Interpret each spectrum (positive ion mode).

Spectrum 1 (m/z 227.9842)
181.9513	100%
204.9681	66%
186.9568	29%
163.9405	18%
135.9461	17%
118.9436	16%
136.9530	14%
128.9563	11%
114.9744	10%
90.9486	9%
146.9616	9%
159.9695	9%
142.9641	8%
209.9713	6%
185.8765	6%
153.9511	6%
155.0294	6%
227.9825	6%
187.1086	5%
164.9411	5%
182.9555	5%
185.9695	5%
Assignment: Likely inorganic or metal-containing ion. Retention time: 672 s.

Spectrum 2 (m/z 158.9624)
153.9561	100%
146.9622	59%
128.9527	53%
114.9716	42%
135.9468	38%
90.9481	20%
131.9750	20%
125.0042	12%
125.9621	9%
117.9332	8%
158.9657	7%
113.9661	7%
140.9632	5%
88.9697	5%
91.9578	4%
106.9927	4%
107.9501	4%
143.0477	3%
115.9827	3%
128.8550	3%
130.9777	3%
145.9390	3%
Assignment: Likely inorganic or metal-containing ion. Retention time: 659 s.

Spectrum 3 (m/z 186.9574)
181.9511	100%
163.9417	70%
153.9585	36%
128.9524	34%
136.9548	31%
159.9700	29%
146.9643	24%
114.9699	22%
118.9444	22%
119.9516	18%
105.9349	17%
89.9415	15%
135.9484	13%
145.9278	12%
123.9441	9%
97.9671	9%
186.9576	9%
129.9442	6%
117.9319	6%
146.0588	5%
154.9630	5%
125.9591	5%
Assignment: Likely inorganic or metal-containing ion. Retention time: 669 s.

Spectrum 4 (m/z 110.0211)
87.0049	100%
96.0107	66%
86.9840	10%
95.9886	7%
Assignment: Likely magnesium adduct ion: MgC2H4N3O+. This scan alone may not settle the call. Retention time: 679 s.

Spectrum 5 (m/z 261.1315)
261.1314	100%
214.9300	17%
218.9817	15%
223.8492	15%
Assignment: Ion formula probably C10H22NaO6+. This ion alone may not settle the call. Retention time: 678 s.

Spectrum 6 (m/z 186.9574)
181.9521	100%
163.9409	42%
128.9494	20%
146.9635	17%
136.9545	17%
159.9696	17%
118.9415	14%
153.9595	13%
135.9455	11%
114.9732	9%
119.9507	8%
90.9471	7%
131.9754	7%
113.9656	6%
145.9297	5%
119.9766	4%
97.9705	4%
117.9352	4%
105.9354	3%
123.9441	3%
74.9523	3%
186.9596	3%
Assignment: Likely inorganic or metal-containing ion. Retention time: 666 s.

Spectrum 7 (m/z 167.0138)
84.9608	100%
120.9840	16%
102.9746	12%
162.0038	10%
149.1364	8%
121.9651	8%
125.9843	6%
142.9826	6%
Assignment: Likely inorganic or metal-containing ion. Retention time: 655 s.

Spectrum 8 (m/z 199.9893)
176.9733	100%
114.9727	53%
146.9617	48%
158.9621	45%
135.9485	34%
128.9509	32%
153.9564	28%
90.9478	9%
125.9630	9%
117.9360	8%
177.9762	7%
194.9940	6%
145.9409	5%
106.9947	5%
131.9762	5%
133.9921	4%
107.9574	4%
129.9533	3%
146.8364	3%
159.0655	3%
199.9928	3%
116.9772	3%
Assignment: Likely inorganic or metal-containing ion. Retention time: 660 s.

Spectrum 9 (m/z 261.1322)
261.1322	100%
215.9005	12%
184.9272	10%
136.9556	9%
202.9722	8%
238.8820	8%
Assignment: Ion formula probably C10H22NaO6+. This ion alone may not settle the call. Retention time: 683 s.

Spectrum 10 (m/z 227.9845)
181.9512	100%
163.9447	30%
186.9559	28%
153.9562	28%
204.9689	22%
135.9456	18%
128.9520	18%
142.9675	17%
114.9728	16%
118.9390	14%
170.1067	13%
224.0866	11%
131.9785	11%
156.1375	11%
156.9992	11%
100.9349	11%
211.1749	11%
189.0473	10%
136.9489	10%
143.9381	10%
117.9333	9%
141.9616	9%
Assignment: Likely inorganic or metal-containing ion. Retention time: 673 s.

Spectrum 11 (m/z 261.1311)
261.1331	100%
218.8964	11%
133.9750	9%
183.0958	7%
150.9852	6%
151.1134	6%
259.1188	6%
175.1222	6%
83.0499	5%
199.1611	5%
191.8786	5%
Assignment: Ion formula probably C10H22NaO6+. This ion alone may not settle the call. Retention time: 681 s.

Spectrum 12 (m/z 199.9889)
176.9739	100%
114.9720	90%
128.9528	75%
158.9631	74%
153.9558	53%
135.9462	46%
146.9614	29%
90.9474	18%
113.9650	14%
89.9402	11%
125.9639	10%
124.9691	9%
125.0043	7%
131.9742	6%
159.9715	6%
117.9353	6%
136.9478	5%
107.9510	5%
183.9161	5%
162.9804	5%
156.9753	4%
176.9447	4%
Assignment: Likely inorganic or metal-containing ion. Retention time: 659 s.

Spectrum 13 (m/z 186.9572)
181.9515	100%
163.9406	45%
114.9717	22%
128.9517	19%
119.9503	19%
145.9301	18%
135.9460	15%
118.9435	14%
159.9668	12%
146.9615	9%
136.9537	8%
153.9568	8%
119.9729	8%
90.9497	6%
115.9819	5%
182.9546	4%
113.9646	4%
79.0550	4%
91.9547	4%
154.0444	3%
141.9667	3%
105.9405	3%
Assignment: Likely inorganic or metal-containing ion. Retention time: 667 s.

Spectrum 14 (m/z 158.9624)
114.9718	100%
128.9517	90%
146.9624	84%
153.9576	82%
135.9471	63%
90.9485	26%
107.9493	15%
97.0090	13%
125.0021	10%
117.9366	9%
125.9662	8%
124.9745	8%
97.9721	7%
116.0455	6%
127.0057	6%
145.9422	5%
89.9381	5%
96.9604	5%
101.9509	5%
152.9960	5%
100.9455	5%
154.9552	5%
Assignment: Likely inorganic or metal-containing ion. Retention time: 657 s.

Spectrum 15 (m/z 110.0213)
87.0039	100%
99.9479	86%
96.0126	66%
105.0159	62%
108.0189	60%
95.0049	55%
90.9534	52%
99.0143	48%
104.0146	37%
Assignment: Likely magnesium adduct ion: MgC2H4N3O+. This scan alone may not settle the call. Retention time: 676 s.

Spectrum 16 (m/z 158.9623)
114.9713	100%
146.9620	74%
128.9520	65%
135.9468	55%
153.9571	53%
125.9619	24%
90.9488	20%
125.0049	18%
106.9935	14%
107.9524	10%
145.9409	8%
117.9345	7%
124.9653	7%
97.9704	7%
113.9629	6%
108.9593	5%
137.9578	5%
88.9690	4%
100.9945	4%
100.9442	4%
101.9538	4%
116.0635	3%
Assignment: Likely inorganic or metal-containing ion. Retention time: 658 s.

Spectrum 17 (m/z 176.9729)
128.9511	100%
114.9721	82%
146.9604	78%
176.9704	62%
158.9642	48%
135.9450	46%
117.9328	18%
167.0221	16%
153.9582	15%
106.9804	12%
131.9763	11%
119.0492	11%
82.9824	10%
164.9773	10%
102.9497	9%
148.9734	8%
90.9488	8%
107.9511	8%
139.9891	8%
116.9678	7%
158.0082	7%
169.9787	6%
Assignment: Likely inorganic or metal-containing ion. Retention time: 657 s.

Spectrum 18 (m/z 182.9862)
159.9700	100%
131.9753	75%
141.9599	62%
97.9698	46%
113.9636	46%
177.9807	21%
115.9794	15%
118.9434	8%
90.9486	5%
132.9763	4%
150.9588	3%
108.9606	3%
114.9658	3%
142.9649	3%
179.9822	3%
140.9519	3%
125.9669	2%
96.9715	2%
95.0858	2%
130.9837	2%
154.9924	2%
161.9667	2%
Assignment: Likely inorganic or metal-containing ion. Retention time: 664 s.

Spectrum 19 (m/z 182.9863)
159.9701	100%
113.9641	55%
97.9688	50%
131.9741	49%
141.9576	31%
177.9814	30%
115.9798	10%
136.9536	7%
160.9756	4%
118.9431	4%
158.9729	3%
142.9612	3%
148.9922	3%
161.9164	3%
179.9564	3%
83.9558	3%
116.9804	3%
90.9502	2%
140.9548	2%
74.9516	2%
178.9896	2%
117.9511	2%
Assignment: Likely inorganic or metal-containing ion. Retention time: 665 s.

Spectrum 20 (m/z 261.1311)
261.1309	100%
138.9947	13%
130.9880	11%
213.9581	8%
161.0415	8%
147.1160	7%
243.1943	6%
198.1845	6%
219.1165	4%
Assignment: Ion formula probably C10H22NaO6+. This ion alone may not settle the call. Retention time: 680 s.

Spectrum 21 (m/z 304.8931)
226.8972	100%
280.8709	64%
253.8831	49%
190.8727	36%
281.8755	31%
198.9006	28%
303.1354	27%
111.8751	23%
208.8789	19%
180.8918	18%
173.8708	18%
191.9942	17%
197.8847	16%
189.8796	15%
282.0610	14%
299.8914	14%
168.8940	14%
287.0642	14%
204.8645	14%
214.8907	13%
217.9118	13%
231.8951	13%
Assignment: Likely inorganic or metal-containing ion. This scan alone may not settle the call. Retention time: 662 s.

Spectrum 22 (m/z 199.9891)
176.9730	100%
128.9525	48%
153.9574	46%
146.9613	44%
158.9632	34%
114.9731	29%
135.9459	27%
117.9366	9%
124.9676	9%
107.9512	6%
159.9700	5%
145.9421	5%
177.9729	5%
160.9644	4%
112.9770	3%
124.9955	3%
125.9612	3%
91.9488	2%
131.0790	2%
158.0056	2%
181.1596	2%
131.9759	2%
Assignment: Likely inorganic or metal-containing ion. Retention time: 658 s.

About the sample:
Organism: Homo sapiens
Instrument: maXis
Method: RP C18 LC-MS/MS positive, maXis qTOF
Material: feces (swab extract)
Extract: 90% ethanol
Data set: AMG 500 antibiotics 09222016
Tags: Fecal, American Gut, antibiotic
MassIVE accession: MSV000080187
